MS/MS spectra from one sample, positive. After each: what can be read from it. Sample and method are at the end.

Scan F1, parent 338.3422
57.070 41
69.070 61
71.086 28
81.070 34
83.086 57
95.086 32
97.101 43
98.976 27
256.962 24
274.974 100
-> A weak lead: FA 22:1 amide, C22H43NO, [M+H]+.
Peaks:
- 57.070 = C4H9+
- 69.070 = C5H9+
- 71.086 = C5H11+
- 81.070 = C6H9+
- 83.086 = C6H11+
- 95.086 = C7H11+
- 97.101 = C7H13+

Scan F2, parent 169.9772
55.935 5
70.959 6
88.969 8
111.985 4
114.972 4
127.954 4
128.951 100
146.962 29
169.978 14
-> Reads as inorganic or metal-containing ion.

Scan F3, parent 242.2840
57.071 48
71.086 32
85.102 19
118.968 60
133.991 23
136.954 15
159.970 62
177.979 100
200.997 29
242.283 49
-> Ion formula probably C16H36N+. Some main peaks are unassigned, so the spectrum may be mixed.

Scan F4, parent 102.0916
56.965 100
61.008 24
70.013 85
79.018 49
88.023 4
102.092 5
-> Composition C5H12NO+; not identified further. A better scan would help confirm this. Some main peaks are unassigned, so the spectrum may be mixed.

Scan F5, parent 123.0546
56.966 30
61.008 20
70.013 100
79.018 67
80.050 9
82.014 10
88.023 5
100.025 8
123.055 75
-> Composition C6H7N2O+; not identified further.

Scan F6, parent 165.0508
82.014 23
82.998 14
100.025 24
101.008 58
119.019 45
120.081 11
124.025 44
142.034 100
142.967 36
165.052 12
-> Reads as magnesium adduct ion (MgC6H9N2O2+).

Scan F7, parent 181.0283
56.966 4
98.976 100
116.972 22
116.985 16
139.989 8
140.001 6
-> Reads as inorganic or metal-containing ion.

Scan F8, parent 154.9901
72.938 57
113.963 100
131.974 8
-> Reads as inorganic or metal-containing ion.

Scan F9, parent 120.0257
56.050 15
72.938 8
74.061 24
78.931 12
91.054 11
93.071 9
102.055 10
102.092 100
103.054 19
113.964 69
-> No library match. No confident formula.

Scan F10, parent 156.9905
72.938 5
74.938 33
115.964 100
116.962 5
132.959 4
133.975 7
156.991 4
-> Reads as inorganic or metal-containing ion.

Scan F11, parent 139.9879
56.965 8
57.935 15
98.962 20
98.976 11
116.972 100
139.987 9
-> Reads as inorganic or metal-containing ion.

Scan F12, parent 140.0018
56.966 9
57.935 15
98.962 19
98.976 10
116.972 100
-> Reads as inorganic or metal-containing ion.

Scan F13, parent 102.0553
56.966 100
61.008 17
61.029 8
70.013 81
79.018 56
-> Ion formula probably C4H8NO2+. Some main peaks are unassigned, so the spectrum may be mixed.

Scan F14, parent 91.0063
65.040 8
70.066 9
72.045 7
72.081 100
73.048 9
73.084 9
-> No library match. No confident formula.

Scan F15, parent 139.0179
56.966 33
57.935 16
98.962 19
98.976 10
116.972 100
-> Reads as inorganic or metal-containing ion.

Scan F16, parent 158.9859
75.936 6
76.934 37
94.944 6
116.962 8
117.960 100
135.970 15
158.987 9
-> Reads as inorganic or metal-containing ion.

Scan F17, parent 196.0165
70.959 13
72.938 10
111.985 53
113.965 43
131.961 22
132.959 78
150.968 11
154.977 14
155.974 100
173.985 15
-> Reads as inorganic or metal-containing ion.

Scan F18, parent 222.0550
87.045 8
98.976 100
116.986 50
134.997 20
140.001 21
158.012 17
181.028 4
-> Reads as calcium adduct ion (CaC8H12N3O2+).

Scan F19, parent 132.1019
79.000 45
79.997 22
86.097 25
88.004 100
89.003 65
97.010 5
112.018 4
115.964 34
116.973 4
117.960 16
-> Composition C6H14NO2+; not identified further. Some main peaks are unassigned, so the spectrum may be mixed.

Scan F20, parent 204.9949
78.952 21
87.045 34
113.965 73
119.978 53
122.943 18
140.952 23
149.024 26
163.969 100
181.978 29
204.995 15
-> Reads as inorganic or metal-containing ion.

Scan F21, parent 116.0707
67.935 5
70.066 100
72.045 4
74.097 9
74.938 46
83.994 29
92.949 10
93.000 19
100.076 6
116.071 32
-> [M+H]+ of C5H9NO2, probably Proline, O=C(O)C1CCCN1.

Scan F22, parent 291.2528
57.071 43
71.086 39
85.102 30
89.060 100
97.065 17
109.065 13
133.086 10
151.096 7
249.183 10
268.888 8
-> Tentatively 2-[2-(2-decoxyethoxy)ethoxy]ethanol, CCCCCCCCCCOCCOCCOCCO or a related isomer (C16H34O4, [M+H]+). Likely class: Organooxygen compounds.
Candidates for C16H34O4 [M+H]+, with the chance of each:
- 2-[2-(2-decoxyethoxy)ethoxy]ethanol, CCCCCCCCCCOCCOCCOCCO: 0.43
- something else: 0.57
Peaks:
- 57.071 = C4H9+
- 71.086 = C5H11+
- 85.102 = C6H13+
- 97.065 = C6H9O+
- 109.065 = C7H9O+
- 151.096 = C6H15O4+

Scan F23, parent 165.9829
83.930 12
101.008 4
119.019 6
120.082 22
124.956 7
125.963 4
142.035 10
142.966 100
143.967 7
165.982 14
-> Reads as inorganic or metal-containing ion.

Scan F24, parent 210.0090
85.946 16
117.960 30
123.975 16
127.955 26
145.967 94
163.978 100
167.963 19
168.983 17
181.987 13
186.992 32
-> Reads as inorganic or metal-containing ion.

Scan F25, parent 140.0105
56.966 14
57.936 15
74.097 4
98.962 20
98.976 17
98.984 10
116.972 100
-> Reads as inorganic or metal-containing ion.

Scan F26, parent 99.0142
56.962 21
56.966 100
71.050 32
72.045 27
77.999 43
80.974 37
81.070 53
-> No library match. No confident formula.

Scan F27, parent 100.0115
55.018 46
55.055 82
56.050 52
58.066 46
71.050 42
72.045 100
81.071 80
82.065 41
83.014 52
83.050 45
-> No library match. No confident formula.

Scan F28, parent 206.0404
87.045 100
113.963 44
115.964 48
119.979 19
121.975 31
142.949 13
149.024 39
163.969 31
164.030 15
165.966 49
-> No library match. No confident formula. Mass differences fit C2H2O to 164.030.

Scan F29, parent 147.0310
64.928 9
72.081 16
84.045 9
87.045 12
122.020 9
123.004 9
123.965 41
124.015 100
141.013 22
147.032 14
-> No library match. No confident formula. Fragments with one fitting formula: 87.045 C4H7O2+.

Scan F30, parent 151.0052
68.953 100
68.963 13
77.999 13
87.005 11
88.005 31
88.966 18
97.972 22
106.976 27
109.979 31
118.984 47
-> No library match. No confident formula.

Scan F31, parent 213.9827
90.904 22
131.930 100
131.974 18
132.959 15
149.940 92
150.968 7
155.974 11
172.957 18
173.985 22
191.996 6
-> Reads as inorganic or metal-containing ion.

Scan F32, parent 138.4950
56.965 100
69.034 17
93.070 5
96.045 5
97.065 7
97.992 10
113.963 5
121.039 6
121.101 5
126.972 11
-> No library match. No confident formula.

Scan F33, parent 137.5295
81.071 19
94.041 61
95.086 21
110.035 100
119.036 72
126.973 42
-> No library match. No confident formula.

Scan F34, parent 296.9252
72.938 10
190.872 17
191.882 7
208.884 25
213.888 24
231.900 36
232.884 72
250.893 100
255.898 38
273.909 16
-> Reads as inorganic or metal-containing ion.

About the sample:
Species named by the depositors: Rattus norvegicus
MS platform: Thermo Q Exactive HF-X Orbitrap
Preparation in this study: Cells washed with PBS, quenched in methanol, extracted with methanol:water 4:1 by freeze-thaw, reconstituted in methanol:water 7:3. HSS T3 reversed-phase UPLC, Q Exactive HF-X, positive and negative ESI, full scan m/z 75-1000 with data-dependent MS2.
This injection: method: positive ion mode, reversed phase HSS T3; chromatography: Reversed phase; ACQUITY UPLC HSS T3 (100 x 2.1mm,1.8um); material: Rat H9C2 cell line
Title: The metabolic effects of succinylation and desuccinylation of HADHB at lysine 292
